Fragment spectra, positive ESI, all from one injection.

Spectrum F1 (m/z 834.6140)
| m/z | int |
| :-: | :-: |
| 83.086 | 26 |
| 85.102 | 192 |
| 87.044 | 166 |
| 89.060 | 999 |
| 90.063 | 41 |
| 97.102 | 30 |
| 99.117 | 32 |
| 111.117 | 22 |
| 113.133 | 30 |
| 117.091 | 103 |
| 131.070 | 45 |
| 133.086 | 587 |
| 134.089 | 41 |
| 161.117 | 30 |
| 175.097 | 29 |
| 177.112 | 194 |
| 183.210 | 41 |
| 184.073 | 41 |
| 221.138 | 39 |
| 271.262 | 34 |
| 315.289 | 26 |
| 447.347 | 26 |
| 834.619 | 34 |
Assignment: Tentatively CCCCCCCCCCCCCOCCOCCOCCOCCOCCOCCOCCOCCOCCOCCOCCOCCOCCOCCO or a related isomer (C41H84O15, [M+NH4]+). Likely class: Organooxygen compounds. Estimated probability 0.51. Retention 333 s.
Chance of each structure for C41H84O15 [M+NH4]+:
- 37% CCCCCCCCCCCCCOCCOCCOCCOCCOCCOCCOCCOCCOCCOCCOCCOCCOCCOCCO
- 5% CC(C)CCCCCCCCCCOCCOCCOCCOCCOCCOCCOCCOCCOCCOCCOCCOCCOCCOCCO
- 58% other
Peaks:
- 834.619 = precursor
- 183.210 = C13H27+
- 177.112 = C8H17O4+
- 131.070 = C6H11O3+
- 117.091 = C6H13O2+
- 89.060 = C4H9O2+
- 87.044 = C4H7O2+
- 85.102 = C6H13+

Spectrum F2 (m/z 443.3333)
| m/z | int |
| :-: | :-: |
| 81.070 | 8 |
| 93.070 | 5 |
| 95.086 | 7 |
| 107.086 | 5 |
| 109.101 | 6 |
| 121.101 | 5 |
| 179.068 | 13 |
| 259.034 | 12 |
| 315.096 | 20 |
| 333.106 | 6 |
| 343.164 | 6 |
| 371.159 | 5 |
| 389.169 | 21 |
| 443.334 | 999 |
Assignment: Best ion formula, uncertain: C23H48NaO6+. This ion alone may not settle the call. Retention 334 s.

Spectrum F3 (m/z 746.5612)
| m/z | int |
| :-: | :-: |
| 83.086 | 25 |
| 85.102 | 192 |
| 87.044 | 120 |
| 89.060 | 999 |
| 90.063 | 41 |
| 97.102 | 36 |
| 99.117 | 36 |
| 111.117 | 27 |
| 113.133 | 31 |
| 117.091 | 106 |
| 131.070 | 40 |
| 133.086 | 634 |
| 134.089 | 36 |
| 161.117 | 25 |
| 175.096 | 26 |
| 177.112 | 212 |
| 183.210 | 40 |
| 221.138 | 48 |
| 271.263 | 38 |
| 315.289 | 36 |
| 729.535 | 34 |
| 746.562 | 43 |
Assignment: Tentatively CCCCCCCCCCCCCOCCOCCOCCOCCOCCOCCOCCOCCOCCOCCOCCOCCO or a related isomer (C37H76O13, [M+NH4]+). Estimated probability 0.51. Retention 334 s.
Chance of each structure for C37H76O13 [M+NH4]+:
- 37% CCCCCCCCCCCCCOCCOCCOCCOCCOCCOCCOCCOCCOCCOCCOCCOCCO
- 4% CC(C)CCCCCCCCCCOCCOCCOCCOCCOCCOCCOCCOCCOCCOCCOCCOCCO
- 59% other
Peaks:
- 746.562 = precursor
- 221.138 = C10H21O5+
- 177.112 = C8H17O4+
- 131.070 = C6H11O3+
- 117.091 = C6H13O2+
- 89.060 = C4H9O2+
- 87.044 = C4H7O2+
- 85.102 = C6H13+

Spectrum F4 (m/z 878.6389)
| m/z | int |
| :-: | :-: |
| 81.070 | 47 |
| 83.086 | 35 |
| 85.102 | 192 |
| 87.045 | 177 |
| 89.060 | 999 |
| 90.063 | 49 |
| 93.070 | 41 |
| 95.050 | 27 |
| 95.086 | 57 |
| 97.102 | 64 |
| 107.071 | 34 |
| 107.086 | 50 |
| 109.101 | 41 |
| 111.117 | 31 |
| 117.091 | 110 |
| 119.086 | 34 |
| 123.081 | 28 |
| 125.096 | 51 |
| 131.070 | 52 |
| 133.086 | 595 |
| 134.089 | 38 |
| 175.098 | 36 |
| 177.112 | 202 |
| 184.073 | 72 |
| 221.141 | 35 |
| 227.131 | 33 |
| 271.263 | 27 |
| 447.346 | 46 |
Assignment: Best ion formula, uncertain: C43H92NO16+. Estimated probability 0.71. Retention 335 s.
Chance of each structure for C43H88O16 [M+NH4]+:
- 36% CCCCCCCCCCCCCOCCOCCOCCOCCOCCOCCOCCOCCOCCOCCOCCOCCOCCOCCOCCO
- 7% CC(C)CCCCCCCCCCOCCOCCOCCOCCOCCOCCOCCOCCOCCOCCOCCOCCOCCOCCOCCO
- 57% other
Peaks:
- 447.346 = C28H47O4+
- 177.112 = C8H17O4+
- 131.070 = C6H11O3+
- 117.091 = C6H13O2+
- 109.101 = C8H13+
- 107.086 = C8H11+
- 97.102 = C7H13+
- 95.086 = C7H11+
- 93.070 = C7H9+
- 89.060 = C4H9O2+
- 87.045 = C4H7O2+
- 85.102 = C6H13+
- 81.070 = C6H9+

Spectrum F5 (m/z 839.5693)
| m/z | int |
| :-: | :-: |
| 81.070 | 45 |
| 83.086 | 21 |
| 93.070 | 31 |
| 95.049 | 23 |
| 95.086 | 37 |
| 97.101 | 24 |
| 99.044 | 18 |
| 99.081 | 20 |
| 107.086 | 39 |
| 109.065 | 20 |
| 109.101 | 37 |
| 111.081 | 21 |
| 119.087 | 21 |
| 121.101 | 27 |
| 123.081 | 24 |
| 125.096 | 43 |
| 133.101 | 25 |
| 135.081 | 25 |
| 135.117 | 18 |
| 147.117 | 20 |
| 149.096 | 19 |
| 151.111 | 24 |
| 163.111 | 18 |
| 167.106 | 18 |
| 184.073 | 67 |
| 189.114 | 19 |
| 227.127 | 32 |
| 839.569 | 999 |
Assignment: By mass alone: 147.117 C11H15+, 135.117 C10H15+, 111.081 C7H11O+, 109.101 C8H13+, 109.065 C7H9O+, 107.086 C8H11+, 99.081 C6H11O+, 99.044 C5H7O2+, 97.101 C7H13+, 95.086 C7H11+, 95.049 C6H7O+, 93.070 C7H9+, 83.086 C6H11+, 81.070 C6H9+. Retention 335 s.

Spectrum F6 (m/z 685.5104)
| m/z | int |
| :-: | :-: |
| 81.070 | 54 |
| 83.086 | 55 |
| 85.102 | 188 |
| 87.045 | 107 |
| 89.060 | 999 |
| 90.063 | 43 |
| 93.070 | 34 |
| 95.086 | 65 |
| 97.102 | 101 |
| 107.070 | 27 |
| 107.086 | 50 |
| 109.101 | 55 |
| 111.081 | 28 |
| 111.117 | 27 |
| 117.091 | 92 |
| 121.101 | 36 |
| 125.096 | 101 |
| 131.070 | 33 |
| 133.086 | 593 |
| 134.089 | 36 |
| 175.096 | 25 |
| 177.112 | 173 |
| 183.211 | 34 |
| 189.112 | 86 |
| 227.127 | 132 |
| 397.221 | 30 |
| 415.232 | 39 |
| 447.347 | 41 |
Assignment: By mass alone: 117.091 C6H13O2+, 109.101 C8H13+, 97.102 C7H13+, 95.086 C7H11+, 89.060 C4H9O2+, 87.045 C4H7O2+, 85.102 C6H13+, 83.086 C6H11+, 81.070 C6H9+. Tentative formulas, best first: C36H69N4O8+ (94% of fragment height). Retention 336 s.

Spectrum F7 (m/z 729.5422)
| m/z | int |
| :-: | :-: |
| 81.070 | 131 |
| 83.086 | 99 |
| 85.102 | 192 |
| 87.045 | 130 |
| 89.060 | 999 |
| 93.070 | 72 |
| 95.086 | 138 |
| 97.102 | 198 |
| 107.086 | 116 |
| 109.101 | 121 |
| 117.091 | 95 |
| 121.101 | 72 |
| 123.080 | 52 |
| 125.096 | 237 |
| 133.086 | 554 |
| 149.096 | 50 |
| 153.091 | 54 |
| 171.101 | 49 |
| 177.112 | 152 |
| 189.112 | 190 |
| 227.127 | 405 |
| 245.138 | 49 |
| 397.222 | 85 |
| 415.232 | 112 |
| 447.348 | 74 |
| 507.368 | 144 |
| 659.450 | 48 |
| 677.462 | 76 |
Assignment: By mass alone: 117.091 C6H13O2+, 109.101 C8H13+, 107.086 C8H11+, 97.102 C7H13+, 95.086 C7H11+, 93.070 C7H9+, 89.060 C4H9O2+, 87.045 C4H7O2+, 85.102 C6H13+, 83.086 C6H11+, 81.070 C6H9+. Retention 336 s.

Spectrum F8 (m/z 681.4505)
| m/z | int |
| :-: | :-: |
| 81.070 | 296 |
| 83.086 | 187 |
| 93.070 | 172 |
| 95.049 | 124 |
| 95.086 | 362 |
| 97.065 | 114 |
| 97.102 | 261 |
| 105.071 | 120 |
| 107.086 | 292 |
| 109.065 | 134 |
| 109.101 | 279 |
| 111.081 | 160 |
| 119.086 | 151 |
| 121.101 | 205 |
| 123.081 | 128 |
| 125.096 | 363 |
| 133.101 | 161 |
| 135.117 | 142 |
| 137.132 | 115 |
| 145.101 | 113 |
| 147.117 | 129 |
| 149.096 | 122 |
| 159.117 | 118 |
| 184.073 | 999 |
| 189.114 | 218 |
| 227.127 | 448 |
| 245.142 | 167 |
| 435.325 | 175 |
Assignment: Tentative formulas, best first: C45H61O5+ (91% of fragment height). Top candidate: [M+H]+ of C45H60O5. If C45H61O5+: assigned ions: 435.325 C30H43O2+, 227.127 C12H19O4+, 159.117 C12H15+, 147.117 C11H15+, 145.101 C11H13+, 137.132 C10H17+, 135.117 C10H15+, 119.086 C9H11+, 111.081 C7H11O+, 109.101 C8H13+, 109.065 C7H9O+, 107.086 C8H11+, 97.102 C7H13+, 97.065 C6H9O+, 95.086 C7H11+, 95.049 C6H7O+, 93.070 C7H9+, 83.086 C6H11+, 81.070 C6H9+. Retention 337 s.

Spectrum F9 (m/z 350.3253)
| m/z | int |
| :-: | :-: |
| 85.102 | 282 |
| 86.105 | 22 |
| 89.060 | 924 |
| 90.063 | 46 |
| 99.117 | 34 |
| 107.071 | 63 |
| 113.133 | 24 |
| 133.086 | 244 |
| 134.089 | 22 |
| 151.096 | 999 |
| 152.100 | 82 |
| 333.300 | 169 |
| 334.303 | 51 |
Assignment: Tentatively 2-[2-(2-tridecoxyethoxy)ethoxy]ethanol, CCCCCCCCCCCCCOCCOCCOCCO or a related isomer (C19H40O4, [M+NH4]+). Likely class: Organooxygen compounds. Estimated probability 0.56. Retention 337 s.
Chance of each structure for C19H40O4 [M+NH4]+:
- 56% 2-[2-(2-tridecoxyethoxy)ethoxy]ethanol, CCCCCCCCCCCCCOCCOCCOCCO
- 7% 2-[2-[2-(11-methyldodecoxy)ethoxy]ethoxy]ethanol, CC(C)CCCCCCCCCCOCCOCCOCCO
- 37% other
Peaks:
- 333.300 = C19H41O4+ (loss of NH3)
- 151.096 = C6H15O4+ (loss of C13H29N)
- 107.071 = C4H11O3+
- 85.102 = C6H13+

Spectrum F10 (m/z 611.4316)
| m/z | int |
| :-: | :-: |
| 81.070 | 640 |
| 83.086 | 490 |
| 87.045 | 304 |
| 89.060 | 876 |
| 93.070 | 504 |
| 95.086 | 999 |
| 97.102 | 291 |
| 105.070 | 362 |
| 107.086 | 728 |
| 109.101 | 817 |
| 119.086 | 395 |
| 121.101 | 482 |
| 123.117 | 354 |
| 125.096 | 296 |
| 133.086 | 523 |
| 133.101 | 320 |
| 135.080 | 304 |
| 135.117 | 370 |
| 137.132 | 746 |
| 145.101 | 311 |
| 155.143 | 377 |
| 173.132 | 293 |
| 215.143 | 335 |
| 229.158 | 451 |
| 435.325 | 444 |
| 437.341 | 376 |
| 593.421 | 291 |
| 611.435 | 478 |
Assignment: The ion is C38H59O6+. A better scan would help confirm this. Estimated probability 0.91. Retention 337 s.
Peaks:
- 611.435 = precursor
- 593.421 = C38H57O5+ (loss of H2O)
- 437.341 = C30H45O2+ (loss of C8H14O4)
- 435.325 = C30H43O2+ (loss of C8H16O4)
- 229.158 = C16H21O+
- 215.143 = C15H19O+
- 173.132 = C13H17+
- 155.143 = C10H19O+
- 145.101 = C11H13+
- 137.132 = C10H17+
- 135.117 = C10H15+
- 123.117 = C9H15+
- 119.086 = C9H11+
- 109.101 = C8H13+
- 107.086 = C8H11+
- 105.070 = C8H9+
- 97.102 = C7H13+
- 95.086 = C7H11+
- 93.070 = C7H9+
- 87.045 = C4H7O2+
- 83.086 = C6H11+
- 81.070 = C6H9+

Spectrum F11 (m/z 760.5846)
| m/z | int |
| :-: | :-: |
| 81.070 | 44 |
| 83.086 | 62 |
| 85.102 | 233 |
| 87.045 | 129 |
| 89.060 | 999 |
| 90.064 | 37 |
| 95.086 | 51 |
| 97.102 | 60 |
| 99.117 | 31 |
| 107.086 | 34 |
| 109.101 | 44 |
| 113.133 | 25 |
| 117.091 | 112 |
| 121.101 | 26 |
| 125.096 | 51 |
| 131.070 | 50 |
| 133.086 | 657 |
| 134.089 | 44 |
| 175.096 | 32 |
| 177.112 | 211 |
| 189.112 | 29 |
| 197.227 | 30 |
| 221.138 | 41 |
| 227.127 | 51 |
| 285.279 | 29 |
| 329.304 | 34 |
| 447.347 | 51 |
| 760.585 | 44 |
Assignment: By mass alone: 117.091 C6H13O2+, 97.102 C7H13+, 95.086 C7H11+, 89.060 C4H9O2+, 87.045 C4H7O2+, 85.102 C6H13+, 83.086 C6H11+. Retention 338 s.

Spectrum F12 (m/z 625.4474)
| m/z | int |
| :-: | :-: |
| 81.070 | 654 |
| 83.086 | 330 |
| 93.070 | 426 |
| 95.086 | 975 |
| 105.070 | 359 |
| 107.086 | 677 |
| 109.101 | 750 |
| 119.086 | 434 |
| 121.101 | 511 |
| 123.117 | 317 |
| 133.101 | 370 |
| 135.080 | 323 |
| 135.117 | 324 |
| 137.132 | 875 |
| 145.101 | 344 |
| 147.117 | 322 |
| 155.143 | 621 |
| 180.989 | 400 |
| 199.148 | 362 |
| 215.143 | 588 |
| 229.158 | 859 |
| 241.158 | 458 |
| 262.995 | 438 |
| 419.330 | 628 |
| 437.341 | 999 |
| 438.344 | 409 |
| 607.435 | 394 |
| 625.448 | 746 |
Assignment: Best ion formula, uncertain: C39H61O6+. A better scan would help confirm this. Estimated probability 0.84. Retention 341 s.
Peaks:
- 625.448 = precursor
- 607.435 = C39H59O5+ (loss of H2O)
- 437.341 = C30H45O2+ (loss of C9H16O4)
- 419.330 = C30H43O+
- 241.158 = C17H21O+
- 229.158 = C16H21O+
- 215.143 = C15H19O+
- 199.148 = C15H19+
- 155.143 = C10H19O+
- 147.117 = C11H15+
- 145.101 = C11H13+
- 137.132 = C10H17+
- 135.117 = C10H15+
- 123.117 = C9H15+
- 119.086 = C9H11+
- 109.101 = C8H13+
- 107.086 = C8H11+
- 105.070 = C8H9+
- 95.086 = C7H11+
- 93.070 = C7H9+
- 83.086 = C6H11+
- 81.070 = C6H9+

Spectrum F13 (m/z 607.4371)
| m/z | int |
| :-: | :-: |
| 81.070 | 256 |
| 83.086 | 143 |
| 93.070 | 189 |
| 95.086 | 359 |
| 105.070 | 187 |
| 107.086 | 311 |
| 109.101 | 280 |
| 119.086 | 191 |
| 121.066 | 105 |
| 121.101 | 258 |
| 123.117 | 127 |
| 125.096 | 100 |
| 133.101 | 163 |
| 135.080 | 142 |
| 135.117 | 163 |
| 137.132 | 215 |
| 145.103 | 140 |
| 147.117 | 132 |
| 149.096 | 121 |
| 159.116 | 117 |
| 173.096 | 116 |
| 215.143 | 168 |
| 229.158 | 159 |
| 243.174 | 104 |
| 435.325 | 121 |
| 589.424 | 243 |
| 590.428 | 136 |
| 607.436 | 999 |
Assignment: By mass alone: 159.116 C12H15+, 147.117 C11H15+, 137.132 C10H17+, 135.117 C10H15+, 123.117 C9H15+, 119.086 C9H11+, 109.101 C8H13+, 107.086 C8H11+, 105.070 C8H9+, 95.086 C7H11+, 93.070 C7H9+, 83.086 C6H11+, 81.070 C6H9+. Tentative formulas, best first: C39H59O5+ (92% of fragment height). Retention 342 s.

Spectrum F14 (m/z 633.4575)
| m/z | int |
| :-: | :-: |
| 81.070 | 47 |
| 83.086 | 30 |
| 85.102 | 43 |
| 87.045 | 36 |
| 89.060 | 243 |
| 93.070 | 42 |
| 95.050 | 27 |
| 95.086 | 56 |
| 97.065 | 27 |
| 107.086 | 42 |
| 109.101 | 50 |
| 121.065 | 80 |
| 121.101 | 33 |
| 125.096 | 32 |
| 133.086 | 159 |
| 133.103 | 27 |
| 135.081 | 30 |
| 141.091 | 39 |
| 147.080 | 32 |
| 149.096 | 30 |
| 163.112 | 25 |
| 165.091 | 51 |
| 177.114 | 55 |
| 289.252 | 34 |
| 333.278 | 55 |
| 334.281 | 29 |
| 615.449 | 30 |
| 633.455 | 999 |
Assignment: Precursor loses H2O to 615.449. Tentative formulas, best first: C34H65O10+ (95% of fragment height). Top candidate: [M+H]+ of C34H64O10. If C34H65O10+: peaks explained: 615.449 C34H63O9+, 333.278 C22H37O2+, 289.252 C20H33O+, 165.091 C10H13O2+, 163.112 C11H15O+, 147.080 C10H11O+, 141.091 C8H13O2+, 121.065 C8H9O+, 109.101 C8H13+, 107.086 C8H11+, 97.065 C6H9O+, 95.086 C7H11+, 95.050 C6H7O+, 93.070 C7H9+, 87.045 C4H7O2+, 85.102 C6H13+, 83.086 C6H11+, 81.070 C6H9+. Retention 342 s.

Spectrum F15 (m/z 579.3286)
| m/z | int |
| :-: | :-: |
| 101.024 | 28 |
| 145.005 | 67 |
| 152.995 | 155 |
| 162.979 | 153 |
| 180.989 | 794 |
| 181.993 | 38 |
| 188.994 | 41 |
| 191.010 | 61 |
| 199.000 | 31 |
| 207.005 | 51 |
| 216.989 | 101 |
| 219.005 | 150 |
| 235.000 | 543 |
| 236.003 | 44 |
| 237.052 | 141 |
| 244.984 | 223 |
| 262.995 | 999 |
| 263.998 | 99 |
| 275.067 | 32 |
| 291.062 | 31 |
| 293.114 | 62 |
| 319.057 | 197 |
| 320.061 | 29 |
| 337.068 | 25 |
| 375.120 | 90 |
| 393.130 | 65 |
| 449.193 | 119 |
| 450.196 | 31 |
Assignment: Best ion formula, uncertain: C28H52O10P+. Estimated probability 0.67. Retention 342 s.
Peaks:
- 449.193 = C20H34O9P+ (loss of C8H18O)
- 393.130 = C16H26O9P+ (loss of C12H26O)
- 293.114 = C12H22O6P+
- 262.995 = C8H8O8P+
- 244.984 = C8H6O7P+
- 237.052 = C8H14O6P+
- 235.000 = C7H8O7P+
- 219.005 = C7H8O6P+
- 216.989 = C7H6O6P+
- 207.005 = C6H8O6P+
- 191.010 = C6H8O5P+
- 188.994 = C6H6O5P+
- 180.989 = C4H6O6P+
- 162.979 = C4H4O5P+
- 152.995 = C3H6O5P+
- 145.005 = C5H6O3P+

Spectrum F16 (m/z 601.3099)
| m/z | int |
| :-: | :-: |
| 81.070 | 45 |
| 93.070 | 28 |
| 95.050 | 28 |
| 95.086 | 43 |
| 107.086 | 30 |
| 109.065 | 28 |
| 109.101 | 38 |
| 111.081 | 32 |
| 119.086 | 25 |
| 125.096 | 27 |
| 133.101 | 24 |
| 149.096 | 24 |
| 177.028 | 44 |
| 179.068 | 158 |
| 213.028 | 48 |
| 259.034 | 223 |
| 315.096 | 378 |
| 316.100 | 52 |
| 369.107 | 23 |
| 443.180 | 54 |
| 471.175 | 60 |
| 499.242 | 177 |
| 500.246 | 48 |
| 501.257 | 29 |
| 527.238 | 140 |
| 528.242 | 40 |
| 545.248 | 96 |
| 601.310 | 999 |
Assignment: C28H51NaO10P+; most likely C28H51O10P as [M+Na]+. No structure assigned. A better scan would help confirm this. Estimated probability 0.77. Retention 343 s.
Peaks:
- 601.310 = precursor
- 545.248 = C24H43NaO10P+ (loss of C4H8)
- 527.238 = C24H41NaO9P+ (loss of C4H10O)
- 501.257 = C23H43NaO8P+ (loss of C5H8O2)
- 499.242 = C23H41NaO8P+ (loss of C5H10O2)
- 471.175 = C20H33NaO9P+ (loss of C8H18O)
- 443.180 = C19H33NaO8P+ (loss of C9H18O2)
- 369.107 = C15H23NaO7P+
- 315.096 = C12H21NaO6P+
- 259.034 = C8H13NaO6P+
- 213.028 = C7H11NaO4P+
- 179.068 = C8H12NaO3+
- 177.028 = C4H11NaO4P+
- 119.086 = C9H11+
- 111.081 = C7H11O+
- 109.101 = C8H13+
- 109.065 = C7H9O+
- 107.086 = C8H11+
- 95.086 = C7H11+
- 95.050 = C6H7O+
- 93.070 = C7H9+
- 81.070 = C6H9+

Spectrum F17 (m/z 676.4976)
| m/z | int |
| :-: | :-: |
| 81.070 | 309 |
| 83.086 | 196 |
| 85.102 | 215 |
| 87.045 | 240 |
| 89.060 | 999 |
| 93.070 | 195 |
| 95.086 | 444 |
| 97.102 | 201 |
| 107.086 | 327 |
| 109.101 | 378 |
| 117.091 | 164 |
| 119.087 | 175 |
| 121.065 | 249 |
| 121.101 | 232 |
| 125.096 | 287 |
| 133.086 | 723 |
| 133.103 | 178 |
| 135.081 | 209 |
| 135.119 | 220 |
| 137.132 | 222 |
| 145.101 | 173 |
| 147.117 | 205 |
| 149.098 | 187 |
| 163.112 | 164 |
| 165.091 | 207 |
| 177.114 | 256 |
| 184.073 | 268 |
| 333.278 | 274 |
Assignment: The ion is C36H70NO10+. Likely class: Phenol ethers. A better scan would help confirm this. Estimated probability 0.92. Retention 343 s.
Peaks:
- 333.278 = C22H37O2+
- 184.073 = C9H12O4+•
- 165.091 = C10H13O2+
- 163.112 = C11H15O+
- 147.117 = C11H15+
- 145.101 = C11H13+
- 137.132 = C10H17+
- 121.065 = C8H9O+
- 117.091 = C6H13O2+
- 109.101 = C8H13+
- 107.086 = C8H11+
- 97.102 = C7H13+
- 95.086 = C7H11+
- 93.070 = C7H9+
- 87.045 = C4H7O2+
- 85.102 = C6H13+
- 83.086 = C6H11+
- 81.070 = C6H9+

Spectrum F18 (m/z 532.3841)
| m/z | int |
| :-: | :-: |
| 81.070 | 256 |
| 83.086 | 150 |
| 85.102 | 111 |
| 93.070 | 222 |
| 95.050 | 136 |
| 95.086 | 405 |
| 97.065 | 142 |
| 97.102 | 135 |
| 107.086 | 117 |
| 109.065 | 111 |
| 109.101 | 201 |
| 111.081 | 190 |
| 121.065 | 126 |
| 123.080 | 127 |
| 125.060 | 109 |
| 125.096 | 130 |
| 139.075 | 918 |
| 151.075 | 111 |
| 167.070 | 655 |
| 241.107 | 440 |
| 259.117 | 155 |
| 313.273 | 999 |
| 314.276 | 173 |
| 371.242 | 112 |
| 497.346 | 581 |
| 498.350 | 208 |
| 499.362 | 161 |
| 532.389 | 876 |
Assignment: Precursor loses H2O + NH3 to 497.346. Tentative formulas, best first: C28H54NO8+ (92% of fragment height). If C28H54NO8+: peaks explained: 497.346 C28H49O7+, 371.242 C20H35O6+, 313.273 C19H37O3+, 259.117 C12H19O6+, 241.107 C12H17O5+, 167.070 C9H11O3+, 151.075 C9H11O2+, 139.075 C8H11O2+, 125.060 C7H9O2+, 121.065 C8H9O+, 111.081 C7H11O+, 109.101 C8H13+, 109.065 C7H9O+, 107.086 C8H11+, 97.102 C7H13+, 97.065 C6H9O+, 95.086 C7H11+, 95.050 C6H7O+, 93.070 C7H9+, 85.102 C6H13+, 83.086 C6H11+, 81.070 C6H9+. Retention 344 s.

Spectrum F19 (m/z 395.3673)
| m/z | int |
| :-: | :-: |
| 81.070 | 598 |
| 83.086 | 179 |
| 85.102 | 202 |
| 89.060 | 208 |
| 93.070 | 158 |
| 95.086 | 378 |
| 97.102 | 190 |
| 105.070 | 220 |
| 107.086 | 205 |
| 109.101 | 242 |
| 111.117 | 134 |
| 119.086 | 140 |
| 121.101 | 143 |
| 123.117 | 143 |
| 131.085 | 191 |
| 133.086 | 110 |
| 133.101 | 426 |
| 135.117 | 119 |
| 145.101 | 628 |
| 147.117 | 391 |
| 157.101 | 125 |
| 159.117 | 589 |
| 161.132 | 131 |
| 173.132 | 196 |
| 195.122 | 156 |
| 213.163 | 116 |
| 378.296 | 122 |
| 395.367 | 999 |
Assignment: Best ion formula, uncertain: C29H47+. Likely class: Steroids and steroid derivatives. Estimated probability 0.88. Retention 345 s.
Chance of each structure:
- 19% Ikshusterol, CCC(CCC(C)C1CCC2C3C(O)C=C4CC(O)CCC4(C)C3CCC12C)C(C)C as [M+H-2H2O]+
- 4% Stigmast-4-ene-3,6-diol, CCC(CCC(C)C1CCC2C3CC(O)C4=CC(O)CCC4(C)C3CCC12C)C(C)C as [M+H-2H2O]+
- 4% CCC(CCC(C)C1CCC2C3C=CC4=CC=CCC4(C)C3CCC12C)C(C)C as [M+H]+
- 73% other
Peaks:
- 395.367 = precursor
- 213.163 = C16H21+ (loss of C13H26)
- 173.132 = C13H17+
- 161.132 = C12H17+
- 159.117 = C12H15+
- 157.101 = C12H13+
- 147.117 = C11H15+
- 145.101 = C11H13+
- 135.117 = C10H15+
- 131.085 = C10H11+
- 123.117 = C9H15+
- 119.086 = C9H11+
- 111.117 = C8H15+
- 109.101 = C8H13+
- 107.086 = C8H11+
- 105.070 = C8H9+
- 97.102 = C7H13+
- 95.086 = C7H11+
- 93.070 = C7H9+
- 85.102 = C6H13+
- 83.086 = C6H11+
- 81.070 = C6H9+

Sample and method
Listed for the study as a whole: Homo sapiens, environmental samples
MS platform: Orbitrap (Q-Exactive)
Study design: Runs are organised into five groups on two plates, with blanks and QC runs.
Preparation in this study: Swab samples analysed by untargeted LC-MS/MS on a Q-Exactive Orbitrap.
Material: swab
Accession: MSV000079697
